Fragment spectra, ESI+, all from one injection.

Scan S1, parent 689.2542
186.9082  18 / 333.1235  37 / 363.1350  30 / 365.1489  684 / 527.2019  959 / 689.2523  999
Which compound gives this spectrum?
Formula candidates: C33H41N2O14+ 0.12. Losses from the precursor: C6H10O5 to 527.2019, C12H20O10 to 365.1489. It comes off at 3.5 min.

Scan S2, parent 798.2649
123.0448  17 / 151.0387  482 C8H7O3+ / 193.0492  172 C10H9O4+ / 211.0596  999 C10H11O5+ / 229.0701  513 C10H13O6+ / 241.9166  10 / 297.9354  13 / 602.7614  16 / 773.3519  15
What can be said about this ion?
Tentatively Secologanoside 7-methyl ester, C=CC1C(OC2OC(CO)C(O)C(O)C2O)OC=C(C(=O)O)C1CC(=O)O or a related isomer (C16H22O11, [2M+NH4]+). Class: Prenol lipids. This ion alone may not settle the call. Confidence 0.67. It comes off at 3.5 min.

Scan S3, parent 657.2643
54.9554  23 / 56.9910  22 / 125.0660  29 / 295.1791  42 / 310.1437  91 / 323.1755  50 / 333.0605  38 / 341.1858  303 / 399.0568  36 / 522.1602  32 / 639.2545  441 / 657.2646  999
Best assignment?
Formula candidates: C33H41N2O12+ 0.76. If right, neutral C33H40N2O12, [M+H]+. If C33H41N2O12+: fragment formulas: 639.2545 C33H39N2O11+, 522.1602 C24H28NO12+, 341.1858 C20H25N2O3+, 333.0605 C16H13O8+, 323.1755 C20H23N2O2+, 310.1437 C19H20NO3+, 295.1791 C19H23N2O+. Losses from the precursor: H2O to 639.2545. It comes off at 3.6 min.

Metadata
Species: Hedera canariensis
MS platform: Orbitrap Fusion
Sample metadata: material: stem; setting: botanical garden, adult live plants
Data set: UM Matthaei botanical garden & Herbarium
Tags: Plant peptides
Repository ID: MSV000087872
